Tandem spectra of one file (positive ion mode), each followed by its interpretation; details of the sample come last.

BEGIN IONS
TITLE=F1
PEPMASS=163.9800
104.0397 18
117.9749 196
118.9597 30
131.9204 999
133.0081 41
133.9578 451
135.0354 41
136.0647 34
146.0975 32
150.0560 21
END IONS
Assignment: Likely inorganic or metal-containing ion. Confidence 0.80. RT = 8.3 min

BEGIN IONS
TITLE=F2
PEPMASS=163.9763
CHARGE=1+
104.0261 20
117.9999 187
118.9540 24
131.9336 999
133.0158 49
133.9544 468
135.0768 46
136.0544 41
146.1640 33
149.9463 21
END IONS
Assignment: Likely inorganic or metal-containing ion. A better scan would help confirm this. Confidence 0.78. RT = 8.4 min

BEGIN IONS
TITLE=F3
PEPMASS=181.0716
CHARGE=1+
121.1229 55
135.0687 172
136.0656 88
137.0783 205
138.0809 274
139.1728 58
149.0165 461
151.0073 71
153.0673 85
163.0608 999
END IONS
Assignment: Ion formula C7H9N4O2+; adduct and structure open. A better scan would help confirm this. RT = 8.7 min

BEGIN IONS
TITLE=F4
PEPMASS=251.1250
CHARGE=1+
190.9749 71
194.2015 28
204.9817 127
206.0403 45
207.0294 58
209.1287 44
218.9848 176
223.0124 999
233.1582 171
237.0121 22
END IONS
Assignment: Tentative composition C12H20NaO4+. This ion alone may not settle the call. Some main peaks are unassigned, so the spectrum may be mixed. RT = 9.1 min

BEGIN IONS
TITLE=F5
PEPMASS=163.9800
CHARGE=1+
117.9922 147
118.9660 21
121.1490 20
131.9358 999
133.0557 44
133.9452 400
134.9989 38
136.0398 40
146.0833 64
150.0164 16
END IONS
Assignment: Likely inorganic or metal-containing ion. Confidence 0.80. RT = 9.4 min

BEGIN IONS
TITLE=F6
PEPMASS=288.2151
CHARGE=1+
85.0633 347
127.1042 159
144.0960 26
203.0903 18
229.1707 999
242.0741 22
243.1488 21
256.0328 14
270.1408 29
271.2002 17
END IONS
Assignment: Tentative composition C15H30NO4+. A better scan would help confirm this. Some main peaks are unassigned, so the spectrum may be mixed. RT = 10.5 min

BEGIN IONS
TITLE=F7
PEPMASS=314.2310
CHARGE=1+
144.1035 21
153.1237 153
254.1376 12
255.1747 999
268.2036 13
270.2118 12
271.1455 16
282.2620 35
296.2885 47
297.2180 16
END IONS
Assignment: Tentative composition C17H32NO4+. A better scan would help confirm this. Some main peaks are unassigned, so the spectrum may be mixed. RT = 10.8 min

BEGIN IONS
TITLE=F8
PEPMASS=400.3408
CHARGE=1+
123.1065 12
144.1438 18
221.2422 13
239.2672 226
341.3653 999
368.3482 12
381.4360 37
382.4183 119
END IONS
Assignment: Tentative composition C23H46NO4+. A better scan would help confirm this. Some main peaks are unassigned, so the spectrum may be mixed. RT = 11.5 min

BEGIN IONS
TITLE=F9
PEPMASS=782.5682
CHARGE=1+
478.3801 389
496.3435 759 C24H51NO7P+
497.3646 213
526.3016 696
527.3432 212
544.3222 119
599.5620 999
600.5432 365 C36H75NO3P+
723.5801 872
724.5572 462 C42H79NO6P+
END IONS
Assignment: Tentatively the lipid PC 36:4 (C44H80NO8P, [M+H]+). A better scan would help confirm this. Confidence 0.70. RT = 11.6 min

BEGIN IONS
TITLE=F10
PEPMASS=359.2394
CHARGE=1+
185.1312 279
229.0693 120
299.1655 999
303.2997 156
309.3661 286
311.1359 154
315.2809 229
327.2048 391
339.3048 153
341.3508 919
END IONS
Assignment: Likely siloxane background ion. A better scan would help confirm this. Confidence 0.93. RT = 11.9 min

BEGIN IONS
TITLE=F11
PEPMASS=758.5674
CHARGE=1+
478.4244 425 C30H56NO3+
479.4030 114
496.3917 999 C29H55NO3P+
497.4136 283 C30H58O3P+
502.3925 723
503.3812 232
520.3777 195 C27H55NO6P+
521.3741 74
575.5331 256
576.5920 113
END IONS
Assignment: Tentatively the lipid PC 34:2 (C42H80NO8P, [M+H]+). A better scan would help confirm this. Confidence 0.58. RT = 12.1 min

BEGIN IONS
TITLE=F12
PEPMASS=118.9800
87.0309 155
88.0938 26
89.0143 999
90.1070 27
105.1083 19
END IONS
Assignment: Likely inorganic or metal-containing ion. A better scan would help confirm this. Confidence 0.78. RT = 12.9 min

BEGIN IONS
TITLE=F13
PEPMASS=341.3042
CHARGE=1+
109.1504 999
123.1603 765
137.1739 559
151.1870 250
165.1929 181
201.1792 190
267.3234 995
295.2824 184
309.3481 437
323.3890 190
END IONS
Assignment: Tentative composition C21H41O3+. A better scan would help confirm this. Some main peaks are unassigned, so the spectrum may be mixed. RT = 14.1 min

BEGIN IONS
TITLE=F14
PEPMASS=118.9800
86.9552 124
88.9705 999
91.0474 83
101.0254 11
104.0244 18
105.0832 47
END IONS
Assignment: Likely inorganic or metal-containing ion. A better scan would help confirm this. Confidence 0.78. RT = 14.4 min

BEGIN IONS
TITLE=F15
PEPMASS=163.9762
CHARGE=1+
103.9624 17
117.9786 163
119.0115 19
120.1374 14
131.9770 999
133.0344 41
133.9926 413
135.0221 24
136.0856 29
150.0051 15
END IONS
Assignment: Likely inorganic or metal-containing ion. A better scan would help confirm this. Confidence 0.66. RT = 15.3 min

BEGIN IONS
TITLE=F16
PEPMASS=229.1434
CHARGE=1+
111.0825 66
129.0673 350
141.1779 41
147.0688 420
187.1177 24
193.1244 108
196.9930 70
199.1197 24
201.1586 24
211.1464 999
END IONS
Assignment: Tentative composition C12H21O4+. A better scan would help confirm this. Some main peaks are unassigned, so the spectrum may be mixed. RT = 17.0 min

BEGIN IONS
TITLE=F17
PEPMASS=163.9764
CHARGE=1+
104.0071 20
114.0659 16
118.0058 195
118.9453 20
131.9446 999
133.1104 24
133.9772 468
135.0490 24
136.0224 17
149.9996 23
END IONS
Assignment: Likely inorganic or metal-containing ion. A better scan would help confirm this. Confidence 0.69. RT = 18.7 min

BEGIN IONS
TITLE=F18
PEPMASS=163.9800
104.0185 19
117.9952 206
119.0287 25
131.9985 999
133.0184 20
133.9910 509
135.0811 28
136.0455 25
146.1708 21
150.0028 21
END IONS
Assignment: Likely inorganic or metal-containing ion. A better scan would help confirm this. Confidence 0.78. RT = 19.8 min

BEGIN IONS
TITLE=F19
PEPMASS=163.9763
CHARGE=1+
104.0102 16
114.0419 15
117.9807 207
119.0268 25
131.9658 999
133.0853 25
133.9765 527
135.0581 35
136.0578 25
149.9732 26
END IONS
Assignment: Reads as iron adduct ion (FeC3H8O4+). A better scan would help confirm this. Confidence 0.87. RT = 19.9 min

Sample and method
Species: Homo sapiens
Mass spectrometer: LTQ Orbitrap Velos (Thermo Scientific)
Material: maternal plasma
Data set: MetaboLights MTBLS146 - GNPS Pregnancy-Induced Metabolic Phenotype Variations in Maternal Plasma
Tags: Homo sapiens
